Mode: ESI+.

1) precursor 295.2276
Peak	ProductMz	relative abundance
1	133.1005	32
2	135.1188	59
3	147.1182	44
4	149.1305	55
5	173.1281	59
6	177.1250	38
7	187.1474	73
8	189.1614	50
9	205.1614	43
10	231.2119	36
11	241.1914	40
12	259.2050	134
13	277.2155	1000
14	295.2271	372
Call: Ion C18H31O3+, likely [M+H]+ of C18H30O3; structure open. Likely class: Fatty Acyls. (p = 0.89). Retention time: 1112 s.
Fragment ions: 295.2271: precursor; 277.2155: C18H29O2+ loss of H2O; 259.2050: C18H27O+ loss of 2 H2O; 147.1182: C11H15+ loss of C7H16O3

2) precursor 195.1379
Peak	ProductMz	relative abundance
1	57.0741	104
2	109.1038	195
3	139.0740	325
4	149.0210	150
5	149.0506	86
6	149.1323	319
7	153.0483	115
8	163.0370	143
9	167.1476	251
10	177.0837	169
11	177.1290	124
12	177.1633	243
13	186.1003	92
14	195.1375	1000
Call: Ion C12H19O2+, likely [M+H]+ of C12H18O2; structure open. Retention time: 1113 s.

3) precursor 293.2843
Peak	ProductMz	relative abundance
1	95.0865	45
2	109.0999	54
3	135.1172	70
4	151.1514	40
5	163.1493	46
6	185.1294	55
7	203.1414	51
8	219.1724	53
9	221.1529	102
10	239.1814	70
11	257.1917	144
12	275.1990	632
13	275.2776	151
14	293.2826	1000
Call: The ion is C20H37O+. A better scan would help confirm this. Retention time: 1117 s.

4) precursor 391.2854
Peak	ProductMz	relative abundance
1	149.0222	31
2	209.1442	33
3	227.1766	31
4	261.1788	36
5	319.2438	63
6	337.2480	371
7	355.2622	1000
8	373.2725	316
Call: [M+H]+ of C24H38O4; a weak lead is 3a,7k-chenodeoxy-cholic-acid, CC(CCC(=O)O)C1CCC2C3C(=O)CC4CC(O)CCC4(C)C3CCC12C or something close to it. Likely class: Steroids and steroid derivatives. (p = 0.65). Retention time: 1127 s.
Possible structures (probability): 3a,7k-chenodeoxy-cholic-acid, CC(CCC(=O)O)C1CCC2C3C(=O)CC4CC(O)CCC4(C)C3CCC12C as [M+H]+, p=0.19; 3beta-Hydroxy-11-oxo-5beta-cholan-24-oic Acid, CC(CCC(=O)O)C1CCC2C3CCC4CC(O)CCC4(C)C3C(=O)CC12C as [M+H]+, p=0.09; CC(CCC(=O)O)C1CCC2C3CC(=O)C4CC(O)CCC4(C)C3CCC12C as [M+H]+, p=0.08; 6a,12a-Dihydroxylithocholic acid, CC(CCC(=O)O)C1CCC2C3CC(O)C4CC(O)CCC4(C)C3CC(O)C12C as [M+H-H2O]+, p=0.05; CC(CCC(=O)O)C1CCC2C3CCC4CCCCC4(C)C3C(=O)C(O)C12C as [M+H]+, p=0.03; none of these, p=0.56
Fragment ions: 373.2725: C24H37O3+ loss of H2O; 355.2622: C24H35O2+ loss of 2 H2O; 319.2438: C24H31+ loss of H8O4

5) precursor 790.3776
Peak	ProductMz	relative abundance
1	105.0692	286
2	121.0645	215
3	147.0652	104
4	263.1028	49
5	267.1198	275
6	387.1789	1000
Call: Tentatively Cc1ccc(C2OC3COC(c4ccc(C)cc4)OC3C(C(O)CO)O2)cc1 (C22H26O6, [2M+NH4]+). Another ion of the same compound would help confirm this. (p = 0.50). Retention time: 1129 s.
Fragment ions: 387.1789: C22H27O6+; 147.0652: C6H11O4+; 121.0645: C8H9O+; 105.0692: C8H9+

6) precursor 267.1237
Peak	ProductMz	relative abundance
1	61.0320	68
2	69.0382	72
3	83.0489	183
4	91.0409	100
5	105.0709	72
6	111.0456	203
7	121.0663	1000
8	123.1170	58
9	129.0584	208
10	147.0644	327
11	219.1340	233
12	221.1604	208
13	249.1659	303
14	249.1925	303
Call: Ion formula probably C14H19O5+. A better scan would help confirm this. Much of the strong signal is not assigned to this ion. Retention time: 1130 s.

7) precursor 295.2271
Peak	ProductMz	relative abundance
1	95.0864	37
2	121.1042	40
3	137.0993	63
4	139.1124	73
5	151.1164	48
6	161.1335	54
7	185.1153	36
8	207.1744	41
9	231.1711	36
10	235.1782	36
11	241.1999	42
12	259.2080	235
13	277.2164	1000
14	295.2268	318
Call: Ion C18H31O3+, likely [M+H]+ of C18H30O3; structure open. (p = 0.84). Retention time: 1131 s.
Fragment ions: 295.2268: precursor; 277.2164: C18H29O2+ loss of H2O; 207.1744: C14H23O+ loss of C4H8O2; 161.1335: C12H17+ loss of C6H14O3; 139.1124: C9H15O+ loss of C9H16O2

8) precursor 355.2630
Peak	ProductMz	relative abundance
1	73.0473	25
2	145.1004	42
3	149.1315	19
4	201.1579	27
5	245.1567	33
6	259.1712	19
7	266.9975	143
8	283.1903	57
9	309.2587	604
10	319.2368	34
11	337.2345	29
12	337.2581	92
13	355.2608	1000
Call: Ion C24H35O2+, likely [M+H]+ of C24H34O2; structure open. A better scan would help confirm this. (p = 0.75). Retention time: 1139 s.
Fragment ions: 355.2608: precursor; 309.2587: C23H33+ loss of CH2O2; 145.1004: C11H13+

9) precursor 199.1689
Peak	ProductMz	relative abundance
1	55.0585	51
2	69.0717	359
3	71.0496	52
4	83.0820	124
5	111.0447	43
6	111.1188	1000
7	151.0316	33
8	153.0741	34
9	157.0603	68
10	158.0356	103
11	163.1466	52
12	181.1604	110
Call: The ion is C12H23O2+. A better scan would help confirm this. Much of the strong signal is not assigned to this ion. Retention time: 1154 s.

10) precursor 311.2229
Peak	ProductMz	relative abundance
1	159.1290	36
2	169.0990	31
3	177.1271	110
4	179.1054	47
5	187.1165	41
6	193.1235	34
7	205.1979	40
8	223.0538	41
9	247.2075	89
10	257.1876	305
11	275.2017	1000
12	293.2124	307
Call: Ion C18H31O4+, likely [M+H]+ of C18H30O4; structure open. (p = 0.84). Retention time: 1155 s.
Fragment ions: 293.2124: C18H29O3+ loss of H2O; 275.2017: C18H27O2+ loss of 2 H2O; 247.2075: C17H27O+ loss of CH2O2 + H2O; 177.1271: C12H17O+ loss of C6H14O3

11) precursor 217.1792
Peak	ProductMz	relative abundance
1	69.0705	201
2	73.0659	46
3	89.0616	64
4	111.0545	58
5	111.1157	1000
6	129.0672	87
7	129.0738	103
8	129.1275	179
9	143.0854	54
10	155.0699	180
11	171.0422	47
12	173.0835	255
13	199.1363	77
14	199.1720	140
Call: Ion formula probably C12H25O3+. Another ion of the same compound would help confirm this. Retention time: 1157 s.

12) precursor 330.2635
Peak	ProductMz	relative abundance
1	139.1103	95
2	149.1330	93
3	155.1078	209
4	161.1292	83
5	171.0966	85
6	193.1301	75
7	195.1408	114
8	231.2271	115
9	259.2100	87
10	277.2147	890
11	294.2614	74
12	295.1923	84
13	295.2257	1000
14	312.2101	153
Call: Ion C18H36NO4+, likely [M+NH4]+ of C18H32O4; structure open. (p = 0.72). Retention time: 1160 s.
Fragment ions: 295.2257: C18H31O3+ loss of H2O + NH3; 277.2147: C18H29O2+ loss of 2 H2O + NH3; 155.1078: C9H15O2+ loss of C9H21NO2; 149.1330: C11H17+ loss of C7H19NO4

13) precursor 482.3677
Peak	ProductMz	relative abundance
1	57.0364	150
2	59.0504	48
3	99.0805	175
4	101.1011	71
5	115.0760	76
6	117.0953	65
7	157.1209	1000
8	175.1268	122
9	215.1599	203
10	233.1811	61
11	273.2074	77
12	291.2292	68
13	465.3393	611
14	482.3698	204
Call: Ion formula probably C24H52NO8+. Another ion of the same compound would help confirm this. Retention time: 1164 s.

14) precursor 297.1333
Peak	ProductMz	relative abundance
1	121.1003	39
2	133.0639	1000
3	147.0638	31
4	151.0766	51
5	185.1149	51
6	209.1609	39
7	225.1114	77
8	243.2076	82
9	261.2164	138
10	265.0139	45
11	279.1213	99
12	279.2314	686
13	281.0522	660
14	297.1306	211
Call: Likely siloxane background ion. (p = 0.95). Retention time: 1165 s.

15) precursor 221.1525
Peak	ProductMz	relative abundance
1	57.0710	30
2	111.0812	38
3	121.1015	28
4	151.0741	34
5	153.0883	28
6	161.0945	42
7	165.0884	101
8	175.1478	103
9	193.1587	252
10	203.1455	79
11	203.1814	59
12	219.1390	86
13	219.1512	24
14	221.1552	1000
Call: Ion C14H21O2+, likely [M+H]+ of C14H20O2; structure open. A better scan would help confirm this. (p = 0.89). Retention time: 1166 s.
Possible structures for C14H20O2 [M+H]+ (probability): 2,6-Di-tert-butyl-1,4-benzoquinone, CC(C)(C)C1=CC(=O)C=C(C(C)(C)C)C1=O, p=0.27; 3,5-Di-tert-butyl-o-benzoquinone, CC(C)(C)C1=CC(=O)C(=O)C(C(C)(C)C)=C1, p=0.10; CC(C)(C)C1=CC(=O)C(C(C)(C)C)=CC1=O, p=0.04; none of these, p=0.59
Fragment ions: 193.1587: C13H21O+ loss of CO; 175.1478: C13H19+ loss of CH2O2; 121.1015: C9H13+ loss of C5H8O2; 111.0812: C7H11O+ loss of C7H10O; 57.0710: C4H9+ loss of C10H12O2

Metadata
Instrument: TripleTOF 5600
Study design: Aspergillus sydowii was grown at optimal (1 M) and saturated (5.13 M) NaCl to study the metabolome under hypersaline stress. Culture supernatants were compared with their matching salt media controls without the fungus.
Preparation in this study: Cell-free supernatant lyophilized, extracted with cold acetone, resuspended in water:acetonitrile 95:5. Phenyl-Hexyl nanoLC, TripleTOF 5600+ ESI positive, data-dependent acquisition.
Run type: pooled QC
Method: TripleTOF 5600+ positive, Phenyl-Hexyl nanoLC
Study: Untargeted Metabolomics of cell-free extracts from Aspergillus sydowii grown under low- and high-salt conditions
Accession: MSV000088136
